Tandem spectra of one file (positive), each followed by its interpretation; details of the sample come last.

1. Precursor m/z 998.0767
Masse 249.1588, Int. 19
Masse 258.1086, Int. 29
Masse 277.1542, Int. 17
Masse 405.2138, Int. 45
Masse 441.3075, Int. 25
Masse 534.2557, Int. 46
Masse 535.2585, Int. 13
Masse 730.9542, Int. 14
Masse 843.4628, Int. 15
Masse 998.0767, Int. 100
Not annotated. Elutes at 5.0 min.

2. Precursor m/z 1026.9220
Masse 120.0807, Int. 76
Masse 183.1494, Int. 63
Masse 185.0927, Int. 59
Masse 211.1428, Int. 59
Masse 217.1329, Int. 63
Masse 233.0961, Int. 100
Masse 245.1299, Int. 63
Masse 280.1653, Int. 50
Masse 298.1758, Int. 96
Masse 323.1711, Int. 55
By mass alone: 120.0807 C8H10N+. Elutes at 5.6 min.

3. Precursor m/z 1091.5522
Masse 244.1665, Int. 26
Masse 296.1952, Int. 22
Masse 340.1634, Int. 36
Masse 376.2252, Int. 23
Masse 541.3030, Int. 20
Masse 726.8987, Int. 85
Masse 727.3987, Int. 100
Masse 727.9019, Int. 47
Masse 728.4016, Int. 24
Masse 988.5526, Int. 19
No annotation. Elutes at 5.5 min.

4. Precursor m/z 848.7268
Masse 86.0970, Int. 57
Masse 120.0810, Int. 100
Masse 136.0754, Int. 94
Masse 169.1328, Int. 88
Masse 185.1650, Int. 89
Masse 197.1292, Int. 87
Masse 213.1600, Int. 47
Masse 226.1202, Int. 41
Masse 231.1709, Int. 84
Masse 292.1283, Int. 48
By mass alone: 120.0810 C8H10N+, 86.0970 C5H12N+. Elutes at 5.3 min.

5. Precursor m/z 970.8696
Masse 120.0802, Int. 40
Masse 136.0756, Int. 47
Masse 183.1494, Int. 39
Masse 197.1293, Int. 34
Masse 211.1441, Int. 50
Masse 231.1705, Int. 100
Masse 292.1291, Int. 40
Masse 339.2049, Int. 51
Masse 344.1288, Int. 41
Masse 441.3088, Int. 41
By mass alone: 136.0756 C8H10NO+. Elutes at 5.6 min.

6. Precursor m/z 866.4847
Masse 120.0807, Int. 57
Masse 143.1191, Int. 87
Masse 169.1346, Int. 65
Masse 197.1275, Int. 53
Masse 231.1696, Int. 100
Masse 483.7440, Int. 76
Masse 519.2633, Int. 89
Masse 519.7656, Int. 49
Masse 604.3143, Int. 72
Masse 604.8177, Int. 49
By mass alone: 120.0807 C8H10N+. Elutes at 5.3 min.

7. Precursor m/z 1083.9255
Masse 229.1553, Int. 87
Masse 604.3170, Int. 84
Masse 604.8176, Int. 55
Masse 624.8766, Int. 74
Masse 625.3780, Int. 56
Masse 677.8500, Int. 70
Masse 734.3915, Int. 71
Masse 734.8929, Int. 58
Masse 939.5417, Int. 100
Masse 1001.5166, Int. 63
No annotation. Elutes at 5.1 min.

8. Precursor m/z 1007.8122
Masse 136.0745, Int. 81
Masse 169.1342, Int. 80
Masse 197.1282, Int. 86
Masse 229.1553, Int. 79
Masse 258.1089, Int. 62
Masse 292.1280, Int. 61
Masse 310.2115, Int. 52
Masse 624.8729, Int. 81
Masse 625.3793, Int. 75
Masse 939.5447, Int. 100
By mass alone: 169.1342 C9H17N2O+. Elutes at 5.0 min.

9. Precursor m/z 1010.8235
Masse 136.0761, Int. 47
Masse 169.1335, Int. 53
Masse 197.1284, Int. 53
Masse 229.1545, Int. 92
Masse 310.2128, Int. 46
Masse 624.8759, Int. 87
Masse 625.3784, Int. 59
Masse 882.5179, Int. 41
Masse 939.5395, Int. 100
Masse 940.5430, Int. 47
By mass alone: 136.0761 C8H10NO+. Elutes at 5.1 min.

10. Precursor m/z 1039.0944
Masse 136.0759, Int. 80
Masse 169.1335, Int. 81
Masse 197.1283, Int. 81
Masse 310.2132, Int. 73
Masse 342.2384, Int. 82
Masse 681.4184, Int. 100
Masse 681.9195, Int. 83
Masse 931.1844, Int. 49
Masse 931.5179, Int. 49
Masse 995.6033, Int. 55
By mass alone: 169.1335 C9H17N2O+, 136.0759 C8H10NO+. Elutes at 5.2 min.

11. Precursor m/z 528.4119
Masse 85.1010, Int. 14 [C6H13+]
Masse 89.0600, Int. 74 [C4H9O2+]
Masse 133.0857, Int. 100 [C6H13O3+]
Masse 141.1643, Int. 16 [C10H21+]
Masse 177.1122, Int. 65 [C8H17O4+]
Masse 185.1890, Int. 19
Masse 229.2172, Int. 19 [C14H29O2+]
Masse 273.2414, Int. 13
Masse 511.3849, Int. 29 [C26H55O9+ loss of NH3]
Masse 512.3832, Int. 10
[M+NH4]+ of C26H54O9; a weak lead is CCCCCCCCCCOCCOCCOCCOCCOCCOCCOCCOCCO or something close to it. Elutes at 7.1 min.
Structure candidates for C26H54O9 [M+NH4]+, most likely first: CCCCCCCCCCOCCOCCOCCOCCOCCOCCOCCOCCO: 58% | CC(C)CCCCCCCOCCOCCOCCOCCOCCOCCOCCOCCO: 4% | other: 38%

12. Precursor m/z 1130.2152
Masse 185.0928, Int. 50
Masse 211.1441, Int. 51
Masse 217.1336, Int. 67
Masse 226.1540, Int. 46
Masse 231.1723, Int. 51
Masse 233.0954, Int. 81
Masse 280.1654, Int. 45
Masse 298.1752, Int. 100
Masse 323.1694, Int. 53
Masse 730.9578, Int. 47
Unknown. Elutes at 5.6 min.

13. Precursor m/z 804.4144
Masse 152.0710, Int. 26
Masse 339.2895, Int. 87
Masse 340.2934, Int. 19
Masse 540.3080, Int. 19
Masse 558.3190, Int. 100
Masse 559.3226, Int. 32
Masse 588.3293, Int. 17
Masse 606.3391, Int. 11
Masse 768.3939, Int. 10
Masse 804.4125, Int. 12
Precursor loses 2 H2O to 768.3939. By mass alone: 152.0710 C8H10NO2+. Elutes at 6.8 min.

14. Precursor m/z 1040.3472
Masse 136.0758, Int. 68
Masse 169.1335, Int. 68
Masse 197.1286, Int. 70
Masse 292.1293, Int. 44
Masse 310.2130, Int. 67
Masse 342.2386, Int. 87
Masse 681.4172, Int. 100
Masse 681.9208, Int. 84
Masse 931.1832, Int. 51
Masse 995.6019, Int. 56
By mass alone: 136.0758 C8H10NO+. Elutes at 5.2 min.

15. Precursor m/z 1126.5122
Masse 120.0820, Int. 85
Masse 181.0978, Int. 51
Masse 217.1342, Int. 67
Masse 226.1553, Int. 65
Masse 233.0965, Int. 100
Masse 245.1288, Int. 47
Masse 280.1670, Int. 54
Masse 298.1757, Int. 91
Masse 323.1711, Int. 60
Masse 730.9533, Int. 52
Unassigned. Elutes at 5.5 min.

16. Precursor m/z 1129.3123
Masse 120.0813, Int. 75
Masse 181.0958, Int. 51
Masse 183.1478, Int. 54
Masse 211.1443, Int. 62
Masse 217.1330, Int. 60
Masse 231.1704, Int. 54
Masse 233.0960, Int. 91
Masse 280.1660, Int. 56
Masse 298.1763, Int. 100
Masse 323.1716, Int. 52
By mass alone: 120.0813 C8H10N+. Elutes at 5.6 min.

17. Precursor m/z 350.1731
Masse 123.1179, Int. 6 [C9H15+]
Masse 124.1126, Int. 52 [C8H14N+]
Masse 136.0523, Int. 100 [C8H8O2+•]
Masse 137.0558, Int. 5
Masse 138.0503, Int. 24
Masse 162.0712, Int. 5
Masse 329.1972, Int. 5
[M+Na]+ of C20H25NO3; best candidate, uncertain: Retrofractamide A, CC(C)CNC(=O)C=CC=CCCC=Cc1ccc2c(c1)OCO2. Another ion of the same compound would help confirm this. Elutes at 7.1 min.

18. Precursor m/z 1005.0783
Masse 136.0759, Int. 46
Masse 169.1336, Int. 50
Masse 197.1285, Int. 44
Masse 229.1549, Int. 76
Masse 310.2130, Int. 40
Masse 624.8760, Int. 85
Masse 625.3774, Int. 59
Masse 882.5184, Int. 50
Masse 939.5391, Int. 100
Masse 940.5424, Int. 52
By mass alone: 169.1336 C9H17N2O+, 136.0759 C8H10NO+. Elutes at 5.0 min.

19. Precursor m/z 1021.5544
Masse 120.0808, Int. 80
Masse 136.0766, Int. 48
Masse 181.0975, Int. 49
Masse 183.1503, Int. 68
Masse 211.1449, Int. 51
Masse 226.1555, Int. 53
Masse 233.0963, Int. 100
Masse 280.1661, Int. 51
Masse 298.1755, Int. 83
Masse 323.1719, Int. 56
By mass alone: 120.0808 C8H10N+. Elutes at 5.5 min.

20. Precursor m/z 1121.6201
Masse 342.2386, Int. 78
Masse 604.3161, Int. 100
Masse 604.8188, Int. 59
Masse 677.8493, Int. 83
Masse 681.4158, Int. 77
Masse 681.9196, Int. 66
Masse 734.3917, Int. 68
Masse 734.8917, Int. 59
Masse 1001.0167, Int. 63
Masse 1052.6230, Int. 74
No confident match or formula. Elutes at 5.3 min.

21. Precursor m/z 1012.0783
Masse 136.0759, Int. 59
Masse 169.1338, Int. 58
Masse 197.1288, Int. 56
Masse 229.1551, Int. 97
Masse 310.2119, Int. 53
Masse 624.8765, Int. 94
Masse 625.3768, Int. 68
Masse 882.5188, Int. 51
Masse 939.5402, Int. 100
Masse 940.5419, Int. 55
By mass alone: 169.1338 C9H17N2O+, 136.0759 C8H10NO+. Elutes at 5.1 min.

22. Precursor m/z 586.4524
Masse 89.0603, Int. 65 [C4H9O2+]
Masse 99.1169, Int. 9 [C7H15+]
Masse 133.0870, Int. 100 [C6H13O3+]
Masse 155.1776, Int. 10
Masse 177.1119, Int. 45 [C8H17O4+]
Masse 199.2046, Int. 10
Masse 221.1382, Int. 12 [C10H21O5+]
Masse 569.4304, Int. 19
Masse 570.4272, Int. 11
Masse 586.4582, Int. 15 [C29H64NO10+ (precursor)]
[M+NH4]+ of C29H60O10; a weak lead is CCCCCCCCCCCOCCOCCOCCOCCOCCOCCOCCOCCOCCO or something close to it. Class: Organooxygen compounds. Elutes at 7.5 min.
Structure candidates for C29H60O10 [M+NH4]+, most likely first: CCCCCCCCCCCOCCOCCOCCOCCOCCOCCOCCOCCOCCO: 68% | other: 32%

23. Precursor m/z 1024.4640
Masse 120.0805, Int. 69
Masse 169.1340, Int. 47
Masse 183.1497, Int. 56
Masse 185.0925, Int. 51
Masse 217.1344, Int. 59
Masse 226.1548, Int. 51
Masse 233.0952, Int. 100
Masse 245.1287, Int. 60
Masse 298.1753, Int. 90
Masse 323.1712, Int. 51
By mass alone: 169.1340 C9H17N2O+, 120.0805 C8H10N+. Elutes at 5.6 min.

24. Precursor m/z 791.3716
Masse 159.0906, Int. 30
Masse 279.1716, Int. 35 [C15H23N2O3+]
Masse 300.1930, Int. 24
Masse 327.1450, Int. 40
Masse 355.1405, Int. 26
Masse 412.1597, Int. 44
Masse 495.1976, Int. 100 [C23H31N2O10+]
Masse 496.1991, Int. 30
Masse 513.2079, Int. 54
Masse 642.2657, Int. 29 [C30H38N6O10+•]
C39H51N8O10+; most likely C39H50N8O10 as [M+H]+. No structure assigned. Class: Polypeptides. Elutes at 4.9 min.
Structure candidates for C39H50N8O10 [M+H]+, most likely first: CC(C)CC(NC(=O)C(Cc1ccccc1)NC(=O)C(NC(=O)CNC(=O)C(Cc1c[nH]c2ccccc12)NC(=O)CNC(=O)C1CCC(=O)N1)C(C)O)C(=O)O (in silico): 10% | CCC(C)C(NC(=O)C(Cc1ccccc1)NC(=O)C(NC(=O)CNC(=O)C(Cc1c[nH]c2ccccc12)NC(=O)CNC(=O)C1CCC(=O)N1)C(C)O)C(=O)O (in silico): 3% | other: 87%

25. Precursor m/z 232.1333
Masse 134.0988, Int. 5
Masse 158.0966, Int. 7 [C11H12N+ loss of C3H6O2]
Masse 161.0840, Int. 11 [C10H11NO+•]
Masse 162.0919, Int. 8 [C10H12NO+ loss of C4H6O]
Masse 175.0984, Int. 13
Masse 176.1070, Int. 12 [C11H14NO+ loss of C3H4O]
Masse 189.0791, Int. 41 [C11H11NO2+•]
Masse 204.1024, Int. 100 [C12H14NO2+ loss of C2H4]
Masse 205.1051, Int. 12
Masse 232.1327, Int. 15 [C14H18NO2+ (precursor)]
C14H18NO2+; most likely C14H17NO2 as [M+H]+. No structure assigned. Elutes at 5.3 min.
Structure candidates for C14H17NO2 [M+H]+, most likely first: 6-ethoxy-2,2,4-trimethylquinolin-8-one, CCOC1=CC(=O)C2=NC(C)(C)C=C(C)C2=C1: 17% | other: 83%

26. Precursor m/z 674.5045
Masse 85.1032, Int. 14
Masse 89.0602, Int. 49 [C4H9O2+]
Masse 133.0862, Int. 100 [C6H13O3+]
Masse 155.1814, Int. 16
Masse 177.1124, Int. 52 [C8H17O4+]
Masse 184.0730, Int. 17 [C9H12O4+•]
Masse 243.2321, Int. 22 [C15H31O2+]
Masse 287.2612, Int. 13 [C20H33N+•]
Masse 657.4820, Int. 30 [C33H69O12+ loss of NH3]
Masse 674.5052, Int. 44 [C33H72NO12+ (precursor)]
[M+NH4]+ of C33H68O12; a weak lead is CCCCCCCCCCCOCCOCCOCCOCCOCCOCCOCCOCCOCCOCCOCCO or something close to it. Class: Organooxygen compounds. Elutes at 7.4 min.
Structure candidates for C33H68O12 [M+NH4]+, most likely first: CCCCCCCCCCCOCCOCCOCCOCCOCCOCCOCCOCCOCCOCCOCCO: 59% | other: 41%

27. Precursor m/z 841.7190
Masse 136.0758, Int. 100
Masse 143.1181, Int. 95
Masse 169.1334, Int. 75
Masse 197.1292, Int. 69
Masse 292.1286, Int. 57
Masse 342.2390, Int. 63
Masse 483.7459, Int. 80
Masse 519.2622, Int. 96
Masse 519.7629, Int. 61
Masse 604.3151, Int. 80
By mass alone: 143.1181 C7H15N2O+, 136.0758 C8H10NO+. Elutes at 5.3 min.

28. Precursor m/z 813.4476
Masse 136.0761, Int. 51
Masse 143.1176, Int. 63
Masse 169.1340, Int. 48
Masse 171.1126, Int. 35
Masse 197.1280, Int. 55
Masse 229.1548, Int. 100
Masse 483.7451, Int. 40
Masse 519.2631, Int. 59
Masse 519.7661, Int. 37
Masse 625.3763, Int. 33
By mass alone: 169.1340 C9H17N2O+, 136.0761 C8H10NO+. Elutes at 5.2 min.

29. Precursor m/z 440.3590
Masse 85.1030, Int. 16
Masse 89.0608, Int. 79 [C4H9O2+]
Masse 133.0855, Int. 100 [C6H13O3+]
Masse 141.1648, Int. 12 [C10H21+]
Masse 177.1122, Int. 22 [C8H17O4+]
Masse 185.1877, Int. 16
Masse 283.1765, Int. 27 [C12H27O7+]
Masse 341.2632, Int. 54
Masse 342.2692, Int. 12
Masse 423.3296, Int. 11
Ion formula probably C22H50NO7+. The call may need more than this one scan. Elutes at 7.1 min.
Structure candidates for C22H46O7 [M+NH4]+, most likely first: CCCCCCCCCCOCCOCCOCCOCCOCCOCCO: 30% | CC(C)CCCCCCCOCCOCCOCCOCCOCCOCCO: 3% | other: 67%

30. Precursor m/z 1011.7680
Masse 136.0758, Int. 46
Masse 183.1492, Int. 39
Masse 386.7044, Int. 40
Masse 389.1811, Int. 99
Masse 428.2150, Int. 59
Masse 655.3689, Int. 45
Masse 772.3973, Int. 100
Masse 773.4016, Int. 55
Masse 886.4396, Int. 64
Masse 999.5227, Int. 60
By mass alone: 136.0758 C8H10NO+. Elutes at 4.9 min.

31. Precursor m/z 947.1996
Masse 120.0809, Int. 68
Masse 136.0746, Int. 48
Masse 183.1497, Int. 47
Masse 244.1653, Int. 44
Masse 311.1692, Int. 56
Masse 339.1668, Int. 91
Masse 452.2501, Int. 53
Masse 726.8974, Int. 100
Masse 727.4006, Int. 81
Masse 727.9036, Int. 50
By mass alone: 120.0809 C8H10N+. Elutes at 5.4 min.

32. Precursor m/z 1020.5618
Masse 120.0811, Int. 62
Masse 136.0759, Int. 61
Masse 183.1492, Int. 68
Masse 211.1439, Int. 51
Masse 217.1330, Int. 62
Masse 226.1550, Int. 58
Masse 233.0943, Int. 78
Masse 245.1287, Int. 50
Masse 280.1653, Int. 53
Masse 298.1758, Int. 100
By mass alone: 136.0759 C8H10NO+, 120.0811 C8H10N+. Elutes at 5.6 min.

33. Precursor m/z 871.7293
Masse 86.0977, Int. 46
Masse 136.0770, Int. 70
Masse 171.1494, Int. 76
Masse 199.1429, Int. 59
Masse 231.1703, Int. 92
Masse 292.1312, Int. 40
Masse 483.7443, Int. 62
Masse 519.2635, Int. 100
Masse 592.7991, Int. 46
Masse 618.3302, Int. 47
By mass alone: 171.1494 C9H19N2O+. Elutes at 5.3 min.

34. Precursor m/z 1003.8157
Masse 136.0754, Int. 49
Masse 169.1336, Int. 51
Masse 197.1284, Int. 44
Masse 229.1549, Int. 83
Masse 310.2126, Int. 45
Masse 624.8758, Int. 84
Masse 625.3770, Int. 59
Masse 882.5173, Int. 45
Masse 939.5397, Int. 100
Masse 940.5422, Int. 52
By mass alone: 169.1336 C9H17N2O+. Elutes at 5.0 min.

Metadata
Source given for the study: food metagenome
Instrument: maXis
This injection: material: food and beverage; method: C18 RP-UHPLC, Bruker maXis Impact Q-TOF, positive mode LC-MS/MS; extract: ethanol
Data set: Global Foodomics dataset 3500
